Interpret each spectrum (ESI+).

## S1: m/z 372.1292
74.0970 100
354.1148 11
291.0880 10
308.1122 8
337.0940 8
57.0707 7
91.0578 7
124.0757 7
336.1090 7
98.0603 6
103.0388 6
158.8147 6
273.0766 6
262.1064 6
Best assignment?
Likely formula C16H21NO9 ([M+H]+, ion C16H22NO9+). This scan alone may not settle the call. (p = 0.78). Retention 2.1 min.
Peaks:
- 57.0707: C4H9+
- 74.0970: C4H12N+
- 98.0603: C5H8NO+
- 103.0388: C4H7O3+
- 124.0757: C7H10NO+
- 273.0766: C15H13O5+ (loss of CH9NO4)
- 291.0880: C15H15O6+ (loss of CH7NO3)
- 336.1090: C16H18NO7+ (loss of 2 H2O)
- 337.0940: C16H17O8+ (loss of H2O + NH3)

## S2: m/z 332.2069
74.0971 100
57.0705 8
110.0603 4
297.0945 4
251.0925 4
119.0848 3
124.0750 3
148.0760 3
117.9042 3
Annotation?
Candidate ion formulas, none certain: C16H30NO6+ (score 0.77, explains 64%). Assuming C16H30NO6+: main product ions: 110.0603 C6H8NO+, 74.0971 C4H12N+, 57.0705 C4H9+. Retention 2.1 min.

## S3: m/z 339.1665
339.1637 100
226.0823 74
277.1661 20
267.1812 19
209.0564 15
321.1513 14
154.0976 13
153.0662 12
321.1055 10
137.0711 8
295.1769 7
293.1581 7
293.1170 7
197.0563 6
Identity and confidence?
Candidate ion formulas, none certain: C15H23N4O5+ (score 0.66, explains 67%). If right, neutral C15H22N4O5, [M+H]+. Assuming C15H23N4O5+: assigned ions: 295.1769 C14H23N4O3+, 277.1661 C14H21N4O2+, 226.0823 C9H12N3O4+, 209.0564 C9H9N2O4+, 197.0563 C8H9N2O4+, 154.0976 C7H12N3O+, 153.0662 C7H9N2O2+, 137.0711 C7H9N2O+. Retention 2.1 min.

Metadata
Source given for the study: environmental samples
Acquired on: Q Exactive HF
Preparation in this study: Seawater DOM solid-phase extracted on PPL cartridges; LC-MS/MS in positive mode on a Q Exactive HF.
Material: seawater dissolved organic matter
Setting: incubation experiment E3
Extract: PPL solid-phase extraction
Method: LC-MS/MS positive mode, Q Exactive HF
Data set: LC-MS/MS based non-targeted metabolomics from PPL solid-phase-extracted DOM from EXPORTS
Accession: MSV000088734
